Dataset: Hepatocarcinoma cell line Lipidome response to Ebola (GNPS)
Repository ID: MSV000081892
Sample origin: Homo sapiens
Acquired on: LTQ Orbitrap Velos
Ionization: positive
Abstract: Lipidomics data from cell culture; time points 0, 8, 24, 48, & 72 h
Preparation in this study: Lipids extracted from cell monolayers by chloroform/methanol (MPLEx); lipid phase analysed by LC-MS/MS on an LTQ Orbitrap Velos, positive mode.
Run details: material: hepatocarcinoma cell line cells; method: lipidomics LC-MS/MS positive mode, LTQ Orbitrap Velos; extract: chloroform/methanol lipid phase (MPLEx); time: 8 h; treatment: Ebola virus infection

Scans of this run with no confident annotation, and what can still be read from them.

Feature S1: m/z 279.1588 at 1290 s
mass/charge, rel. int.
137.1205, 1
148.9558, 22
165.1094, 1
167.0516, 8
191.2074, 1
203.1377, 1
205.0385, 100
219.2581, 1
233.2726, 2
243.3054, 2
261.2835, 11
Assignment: The ion is C16H23O4+. A better scan would help confirm this. Some main peaks are unassigned, so the spectrum may be mixed.

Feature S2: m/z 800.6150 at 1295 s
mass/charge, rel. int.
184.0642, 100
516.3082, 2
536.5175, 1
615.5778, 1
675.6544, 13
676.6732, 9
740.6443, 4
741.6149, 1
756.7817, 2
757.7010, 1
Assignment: Probably PE 40:2, C45H86NO8P, as [M+H]+. A better scan would help confirm this.

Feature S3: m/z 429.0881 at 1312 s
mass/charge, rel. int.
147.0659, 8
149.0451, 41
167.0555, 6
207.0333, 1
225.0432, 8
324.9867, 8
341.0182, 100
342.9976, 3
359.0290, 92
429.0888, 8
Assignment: Likely siloxane background ion.

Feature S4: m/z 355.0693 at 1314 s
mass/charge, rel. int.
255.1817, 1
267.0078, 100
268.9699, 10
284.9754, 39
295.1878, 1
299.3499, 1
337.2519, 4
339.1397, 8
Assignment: Likely siloxane background ion. A better scan would help confirm this.

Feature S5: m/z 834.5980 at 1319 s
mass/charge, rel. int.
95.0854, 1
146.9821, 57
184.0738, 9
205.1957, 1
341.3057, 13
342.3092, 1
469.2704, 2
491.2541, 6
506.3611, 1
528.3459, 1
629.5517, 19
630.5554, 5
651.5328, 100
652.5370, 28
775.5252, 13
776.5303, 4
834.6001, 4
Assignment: Tentative composition C46H86NNaO8P+. Likely class: Glycerophospholipids.
Peaks:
146.9821 C2H5NaO4P+
341.3057 C21H41O3+
491.2541 C25H41NaO6P+
629.5517 C41H73O4+
775.5252 C43H77NaO8P+
834.6001 C46H86NNaO8P+ (precursor)

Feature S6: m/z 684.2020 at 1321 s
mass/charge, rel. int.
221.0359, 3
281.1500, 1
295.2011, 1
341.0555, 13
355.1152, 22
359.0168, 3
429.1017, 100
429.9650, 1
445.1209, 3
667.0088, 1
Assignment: Likely siloxane background ion. A better scan would help confirm this.

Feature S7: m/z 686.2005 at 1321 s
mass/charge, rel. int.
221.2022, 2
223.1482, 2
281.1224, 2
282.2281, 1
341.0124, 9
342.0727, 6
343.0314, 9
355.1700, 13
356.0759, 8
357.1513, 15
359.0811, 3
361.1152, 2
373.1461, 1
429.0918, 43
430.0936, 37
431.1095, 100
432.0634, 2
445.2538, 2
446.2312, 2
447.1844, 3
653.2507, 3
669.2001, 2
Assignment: Likely siloxane background ion. A better scan would help confirm this.

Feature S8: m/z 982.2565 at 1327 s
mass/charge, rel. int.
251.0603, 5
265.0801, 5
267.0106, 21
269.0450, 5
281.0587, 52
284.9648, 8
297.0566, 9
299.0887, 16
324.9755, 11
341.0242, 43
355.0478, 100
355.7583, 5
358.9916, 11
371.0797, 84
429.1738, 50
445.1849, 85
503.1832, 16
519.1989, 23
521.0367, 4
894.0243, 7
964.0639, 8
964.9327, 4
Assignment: Likely siloxane background ion. A better scan would help confirm this.

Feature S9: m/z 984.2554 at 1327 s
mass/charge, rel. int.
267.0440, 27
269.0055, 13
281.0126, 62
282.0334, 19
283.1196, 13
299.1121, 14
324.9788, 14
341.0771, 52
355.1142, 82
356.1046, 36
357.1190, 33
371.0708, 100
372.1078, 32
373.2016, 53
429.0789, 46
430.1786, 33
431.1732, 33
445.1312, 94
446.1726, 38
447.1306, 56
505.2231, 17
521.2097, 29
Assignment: Likely siloxane background ion. A better scan would help confirm this.

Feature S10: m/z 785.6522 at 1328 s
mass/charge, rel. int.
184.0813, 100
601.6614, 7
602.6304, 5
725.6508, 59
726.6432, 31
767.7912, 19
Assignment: The ion is C45H90N2O6P+. A better scan would help confirm this.

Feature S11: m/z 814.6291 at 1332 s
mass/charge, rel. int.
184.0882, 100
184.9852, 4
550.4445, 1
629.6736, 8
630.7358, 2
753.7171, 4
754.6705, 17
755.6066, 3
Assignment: Likely formula C46H88NO8P ([M+H]+, ion C46H89NO8P+). Likely class: Glycerophospholipids. A better scan would help confirm this.

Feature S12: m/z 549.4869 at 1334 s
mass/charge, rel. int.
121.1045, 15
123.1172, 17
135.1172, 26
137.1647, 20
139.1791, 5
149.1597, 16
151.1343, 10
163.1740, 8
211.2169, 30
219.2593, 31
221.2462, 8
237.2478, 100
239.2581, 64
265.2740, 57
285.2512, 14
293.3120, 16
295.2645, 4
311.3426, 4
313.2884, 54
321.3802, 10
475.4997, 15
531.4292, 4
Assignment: Tentative composition C35H65O4+. Some main peaks are unassigned, so the spectrum may be mixed.

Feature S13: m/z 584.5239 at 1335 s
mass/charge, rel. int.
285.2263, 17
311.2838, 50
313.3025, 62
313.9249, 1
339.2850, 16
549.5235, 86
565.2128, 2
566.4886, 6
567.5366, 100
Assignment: Tentative composition C35H70NO5+. A better scan would help confirm this. Some main peaks are unassigned, so the spectrum may be mixed.

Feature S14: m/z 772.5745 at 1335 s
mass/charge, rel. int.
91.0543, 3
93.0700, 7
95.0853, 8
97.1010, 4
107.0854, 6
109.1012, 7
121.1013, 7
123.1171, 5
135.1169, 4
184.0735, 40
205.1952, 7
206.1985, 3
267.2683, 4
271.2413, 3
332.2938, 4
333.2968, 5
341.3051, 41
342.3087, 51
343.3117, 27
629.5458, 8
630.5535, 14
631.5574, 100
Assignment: Tentative composition C43H81NO8P+. The selected precursor is its M+2 isotope peak.

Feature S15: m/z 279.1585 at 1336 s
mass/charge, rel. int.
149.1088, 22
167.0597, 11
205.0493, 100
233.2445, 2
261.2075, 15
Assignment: The ion is C16H23O4+. A better scan would help confirm this. Some main peaks are unassigned, so the spectrum may be mixed.

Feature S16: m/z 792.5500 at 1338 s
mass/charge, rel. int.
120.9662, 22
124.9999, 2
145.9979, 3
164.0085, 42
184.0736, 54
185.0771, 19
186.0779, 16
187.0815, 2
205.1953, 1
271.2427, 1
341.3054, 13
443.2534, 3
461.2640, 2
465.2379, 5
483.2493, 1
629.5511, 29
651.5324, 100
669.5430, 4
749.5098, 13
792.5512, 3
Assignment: Tentative composition C43H80NNaO8P+. Likely class: Glycerophospholipids.
Peaks:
164.0085 C2H8NNaO4P+
341.3054 C21H41O3+
465.2379 C23H39NaO6P+
629.5511 C41H73O4+
651.5324 C41H72NaO4+
749.5098 C41H75NaO8P+
792.5512 C43H80NNaO8P+ (precursor)

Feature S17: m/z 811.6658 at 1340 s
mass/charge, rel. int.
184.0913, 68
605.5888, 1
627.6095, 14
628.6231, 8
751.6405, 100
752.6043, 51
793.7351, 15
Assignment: The ion is C47H92N2O6P+. A better scan would help confirm this.

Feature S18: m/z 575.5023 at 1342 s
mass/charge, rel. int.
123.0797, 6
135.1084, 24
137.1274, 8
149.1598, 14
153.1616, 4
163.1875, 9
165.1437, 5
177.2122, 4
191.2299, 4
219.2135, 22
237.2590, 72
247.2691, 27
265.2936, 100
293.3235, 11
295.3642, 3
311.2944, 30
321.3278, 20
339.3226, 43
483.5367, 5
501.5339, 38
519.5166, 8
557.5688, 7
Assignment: Tentative composition C37H67O4+.

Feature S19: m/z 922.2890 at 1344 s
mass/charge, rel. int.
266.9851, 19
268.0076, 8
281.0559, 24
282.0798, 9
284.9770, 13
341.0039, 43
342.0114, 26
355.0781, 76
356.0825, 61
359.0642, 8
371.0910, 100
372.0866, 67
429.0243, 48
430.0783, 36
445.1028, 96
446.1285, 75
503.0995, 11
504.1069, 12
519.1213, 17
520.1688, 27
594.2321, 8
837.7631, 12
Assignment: Likely siloxane background ion. A better scan would help confirm this.

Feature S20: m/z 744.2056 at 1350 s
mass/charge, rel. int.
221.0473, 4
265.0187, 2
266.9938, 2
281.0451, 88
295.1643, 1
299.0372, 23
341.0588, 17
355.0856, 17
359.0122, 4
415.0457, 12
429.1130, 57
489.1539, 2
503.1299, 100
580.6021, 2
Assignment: Likely siloxane background ion. A better scan would help confirm this.

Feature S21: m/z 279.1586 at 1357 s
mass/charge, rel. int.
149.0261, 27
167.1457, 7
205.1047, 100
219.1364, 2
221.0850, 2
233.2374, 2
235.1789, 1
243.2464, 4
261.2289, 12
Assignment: The ion is C16H23O4+. A better scan would help confirm this. Some main peaks are unassigned, so the spectrum may be mixed.

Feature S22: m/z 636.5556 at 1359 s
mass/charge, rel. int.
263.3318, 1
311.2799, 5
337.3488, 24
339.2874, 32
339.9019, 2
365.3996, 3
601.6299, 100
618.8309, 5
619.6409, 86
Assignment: The ion is C39H74NO5+. A better scan would help confirm this. Some main peaks are unassigned, so the spectrum may be mixed.
